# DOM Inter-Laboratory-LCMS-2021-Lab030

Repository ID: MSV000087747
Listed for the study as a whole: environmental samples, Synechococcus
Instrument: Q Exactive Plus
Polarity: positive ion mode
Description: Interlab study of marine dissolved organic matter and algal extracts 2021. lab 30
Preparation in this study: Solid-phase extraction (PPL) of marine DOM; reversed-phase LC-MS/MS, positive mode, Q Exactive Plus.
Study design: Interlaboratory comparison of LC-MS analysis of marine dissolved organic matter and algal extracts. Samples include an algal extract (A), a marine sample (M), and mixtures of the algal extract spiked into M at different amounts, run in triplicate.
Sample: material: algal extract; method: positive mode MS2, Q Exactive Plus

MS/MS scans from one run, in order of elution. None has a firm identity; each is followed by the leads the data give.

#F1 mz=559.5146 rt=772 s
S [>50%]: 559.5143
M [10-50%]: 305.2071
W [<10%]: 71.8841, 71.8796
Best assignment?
Composition C34H68N2NaO2+; not identified further. Another ion of the same compound would help confirm this.

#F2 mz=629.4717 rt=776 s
S [>50%]: 629.4717 [C37H66NaO6+ (precursor)]
M [10-50%]: 317.2071 [C18H30NaO3+], 373.2328 [C21H34NaO4+]
W [<10%]: 69.9408, 313.2720 [C19H37O3+], 95.0851 [C7H11+], 81.0695 [C6H9+], 71.0853 [C5H11+], 57.0699 [C4H9+], 69.9365, 89.0592, 91.0573, 83.0850 [C6H11+], 85.1008 [C6H13+], 109.1006 [C8H13+], 357.0645, 67.0541 [C5H7+], 69.0696 [C5H9+], 358.0654, 133.0851, 97.1006 [C7H13+], 356.0687, 73.0465, 291.1918, 347.2163
Which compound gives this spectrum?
Tentative composition C37H66NaO6+.

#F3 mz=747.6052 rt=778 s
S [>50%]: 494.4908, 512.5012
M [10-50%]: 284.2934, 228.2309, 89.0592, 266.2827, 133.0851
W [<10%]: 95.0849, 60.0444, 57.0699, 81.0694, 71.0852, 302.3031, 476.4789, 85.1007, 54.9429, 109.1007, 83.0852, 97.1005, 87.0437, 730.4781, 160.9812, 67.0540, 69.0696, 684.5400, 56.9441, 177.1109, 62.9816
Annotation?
Tentative formulas, best first: C41H83N2O9+ 0.66. Under C41H83N2O9+: fragment formulas: 512.5012 C32H66NO3+, 494.4908 C32H64NO2+, 476.4789 C32H62NO+, 302.3031 C18H40NO2+, 284.2934 C18H38NO+, 266.2827 C18H36N+, 228.2309 C14H30NO+, 109.1007 C8H13+, 97.1005 C7H13+, 95.0849 C7H11+, 85.1007 C6H13+, 83.0852 C6H11+, 81.0694 C6H9+, 71.0852 C5H11+, 60.0444 C2H6NO+, 57.0699 C4H9+. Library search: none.

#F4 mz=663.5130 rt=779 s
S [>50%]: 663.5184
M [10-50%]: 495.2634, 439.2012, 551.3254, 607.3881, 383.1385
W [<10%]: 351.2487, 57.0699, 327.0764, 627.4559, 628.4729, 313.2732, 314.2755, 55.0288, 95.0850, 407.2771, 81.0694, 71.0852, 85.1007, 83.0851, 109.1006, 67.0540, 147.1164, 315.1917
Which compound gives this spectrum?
Fragments with one fitting formula: 57.0699 C4H9+, 55.0288 C2H3N2+. No confident formula. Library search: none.

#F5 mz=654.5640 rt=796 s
S [>50%]: 591.4954 [C37H67O5+ loss of C2H9NO]
M [10-50%]: 313.2722 [C19H37O3+], 95.0851 [C7H11+], 81.0695 [C6H9+], 109.1006 [C8H13+], 279.2302 [C18H31O2+], 353.2666 [C21H37O4+], 57.0699 [C4H9+], 83.0850 [C6H11+], 69.0697 [C5H9+], 123.1165 [C9H15+], 67.0539 [C5H7+], 71.0852 [C5H11+], 121.1006 [C9H13+], 107.0849 [C8H11+], 97.1006 [C7H13+], 135.1163 [C10H15+]
W [<10%]: 153.1265 [C10H17O+], 85.1009 [C6H13+], 183.1373 [C11H19O2+], 93.0695 [C7H9+], 169.1212 [C10H17O2+], 64.9773, 55.0543 [C4H7+], 539.3198, 609.3940, 125.0957 [C8H13O+], 605.4724
What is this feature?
Tentative composition C39H76NO6+.

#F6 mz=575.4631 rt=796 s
S [>50%]: 95.0850 [C7H11+], 81.0695 [C6H9+], 57.0699 [C4H9+], 67.0540 [C5H7+], 109.1007 [C8H13+]
M [10-50%]: 319.2234, 71.0852 [C5H11+], 83.0851 [C6H11+], 85.1007 [C6H13+], 313.2722 [C19H37O3+], 69.0696 [C5H9+], 123.1162 [C9H15+], 97.1006 [C7H13+], 93.0694 [C7H9+], 239.2352 [C16H31O+], 121.1006 [C9H13+], 210.1835, 107.0848 [C8H11+], 63.9397, 55.0542 [C4H7+], 79.0538 [C6H7+], 147.1162 [C11H15+], 263.2358 [C18H31O+], 135.1164 [C10H15+], 119.0850 [C9H11+]
W [<10%]: 91.0538 [C7H7+], 63.9440, 133.1006 [C10H13+]
Best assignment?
Tentative composition C36H63O5+.

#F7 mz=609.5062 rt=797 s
S [>50%]: 591.4953 [C37H67O5+ loss of H2O], 313.2721 [C19H37O3+]
M [10-50%]: 279.2306 [C18H31O2+], 95.0850 [C7H11+], 81.0695 [C6H9+], 153.1266 [C10H17O+], 539.3173, 71.0852 [C5H11+], 57.0699 [C4H9+], 109.1006 [C8H13+], 353.2666 [C21H37O4+], 69.0695 [C5H9+], 355.0680, 67.0540 [C5H7+], 83.0851 [C6H11+], 135.1162 [C10H15+], 183.1370 [C11H19O2+], 85.1007 [C6H13+], 169.1215 [C10H17O2+], 121.1006 [C9H13+], 123.1161 [C9H15+], 469.2377, 93.0693 [C7H9+], 251.2355 [C17H31O+], 97.1007 [C7H13+], 107.0850 [C8H11+], 261.2199 [C18H29O+], 328.0805
Which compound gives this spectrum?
Ion C37H69O6+, likely [M+H]+ of C37H68O6; structure open. Confidence 0.93.

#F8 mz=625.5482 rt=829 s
S [>50%]: 90.0545 [C3H8NO2+], 340.2829 [C20H38NO3+]
M [10-50%]: 358.2938 [C20H40NO4+], 95.0851 [C7H11+], 513.2557, 81.0695 [C6H9+]
W [<10%]: 97.1007 [C7H13+], 121.1007 [C9H13+], 72.9932, 71.0852 [C5H11+], 83.0852 [C6H11+], 457.1924, 69.0694 [C5H9+], 538.3149, 57.0699 [C4H9+], 109.1007 [C8H13+], 135.1164 [C10H15+], 401.1297, 123.1163 [C9H15+], 251.2360 [C17H31O+], 89.0594, 67.0541 [C5H7+], 233.2255 [C17H29+], 64.9773, 149.1318 [C11H17+], 280.2628 [C18H34NO+], 569.3145, 133.0854
Best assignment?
Ion C37H73N2O5+, likely [M+NH4]+ of C37H69NO5; structure open. Confidence 0.79.
Ranked candidates for C37H69NO5 [M+NH4]+: COC(=O)CNC(=O)CC(CCCCCCCCCCCC(C)C)OC(=O)CCC=CCCCCCCCCCC(C)C (in silico) 17%; other 83%

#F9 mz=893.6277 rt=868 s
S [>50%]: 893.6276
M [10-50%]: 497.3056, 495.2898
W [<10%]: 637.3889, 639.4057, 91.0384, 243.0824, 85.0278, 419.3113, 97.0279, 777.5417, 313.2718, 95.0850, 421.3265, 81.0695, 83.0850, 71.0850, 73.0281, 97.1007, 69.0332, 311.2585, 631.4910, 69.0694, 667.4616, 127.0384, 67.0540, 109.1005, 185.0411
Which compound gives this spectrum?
Fragments with one fitting formula: 127.0384 C6H7O3+, 97.1007 C7H13+, 97.0279 C5H5O2+, 95.0850 C7H11+, 91.0384 C3H7O3+, 85.0278 C4H5O2+, 83.0850 C6H11+, 81.0695 C6H9+, 73.0281 C3H5O2+, 71.0850 C5H11+, 69.0694 C5H9+, 69.0332 C4H5O+. No confident formula. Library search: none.

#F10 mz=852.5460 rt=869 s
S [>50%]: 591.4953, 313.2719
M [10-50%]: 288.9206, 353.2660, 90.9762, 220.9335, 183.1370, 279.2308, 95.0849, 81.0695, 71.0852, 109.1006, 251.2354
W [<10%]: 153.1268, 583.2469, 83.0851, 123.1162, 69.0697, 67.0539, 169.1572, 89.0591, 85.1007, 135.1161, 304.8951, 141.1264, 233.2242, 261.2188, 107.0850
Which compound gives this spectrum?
Fragments with one fitting formula: 153.1268 C10H17O+, 141.1264 C9H17O+, 135.1161 C10H15+, 123.1162 C9H15+, 109.1006 C8H13+, 95.0849 C7H11+, 89.0591 C4H9O2+, 85.1007 C6H13+, 83.0851 C6H11+, 81.0695 C6H9+, 71.0852 C5H11+, 69.0697 C5H9+, 67.0539 C5H7+. No confident formula. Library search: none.

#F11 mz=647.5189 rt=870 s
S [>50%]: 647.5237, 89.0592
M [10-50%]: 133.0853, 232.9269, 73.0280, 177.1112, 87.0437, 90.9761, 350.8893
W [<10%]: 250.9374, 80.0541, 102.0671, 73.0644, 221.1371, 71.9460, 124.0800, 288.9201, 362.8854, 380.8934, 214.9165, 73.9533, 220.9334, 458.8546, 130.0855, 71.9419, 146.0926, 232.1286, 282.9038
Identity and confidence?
Fragments with one fitting formula: 133.0853 C6H13O3+, 89.0592 C4H9O2+, 87.0437 C4H7O2+, 73.0644 C4H9O+, 73.0280 C3H5O2+. Commonly read as 133.0853 (polyethylene glycol unit), 89.0592 (polyethylene glycol unit), though other structures fit. No confident formula. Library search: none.

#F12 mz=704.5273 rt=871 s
S [>50%]: 510.4854 [C32H64NO3+]
M [10-50%]: 284.2933 [C18H38NO+], 528.4956 [C32H66NO4+], 266.2827 [C18H36N+], 60.0443 [C2H6NO+], 244.2258 [C14H30NO2+]
W [<10%]: 492.4756 [C32H62NO2+], 460.3244 [C24H46NO7+], 95.0849 [C7H11+], 81.0694 [C6H9+], 69.0695 [C5H9+], 83.0849 [C6H11+], 67.0540 [C5H7+], 686.5178, 97.1005, 109.1007, 254.2829, 704.5235 [C38H74NO10+ (precursor)], 70.0648
What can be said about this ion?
[M+H]+ of C38H73NO10; a weak lead is Alpha-Galactouronosylceramide II, CCCCCCCCCCCCCCCC(O)C(COC1OC(C(=O)O)C(O)C(O)C1O)NC(=O)C(O)CCCCCCCCCCCC or something close to it. Class: Sphingolipids. Confidence 0.53.
Ranked candidates for C38H73NO10 [M+H]+: Alpha-Galactouronosylceramide II, CCCCCCCCCCCCCCCC(O)C(COC1OC(C(=O)O)C(O)C(O)C1O)NC(=O)C(O)CCCCCCCCCCCC 40%; other 60%

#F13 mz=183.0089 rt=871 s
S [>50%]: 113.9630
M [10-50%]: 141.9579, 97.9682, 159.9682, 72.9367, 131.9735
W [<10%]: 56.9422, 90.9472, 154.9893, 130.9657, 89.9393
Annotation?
Reads as inorganic or metal-containing ion. Confidence 0.80.

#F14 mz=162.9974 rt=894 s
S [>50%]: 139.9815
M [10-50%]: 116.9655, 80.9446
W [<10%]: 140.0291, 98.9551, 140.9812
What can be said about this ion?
Reads as inorganic or metal-containing ion. Confidence 0.80.

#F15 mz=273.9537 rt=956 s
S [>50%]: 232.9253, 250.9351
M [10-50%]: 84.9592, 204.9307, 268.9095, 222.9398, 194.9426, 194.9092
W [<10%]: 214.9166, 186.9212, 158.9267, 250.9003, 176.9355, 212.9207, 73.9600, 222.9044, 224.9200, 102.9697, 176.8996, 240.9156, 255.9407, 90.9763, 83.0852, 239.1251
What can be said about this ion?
Reads as inorganic or metal-containing ion. Confidence 0.80.
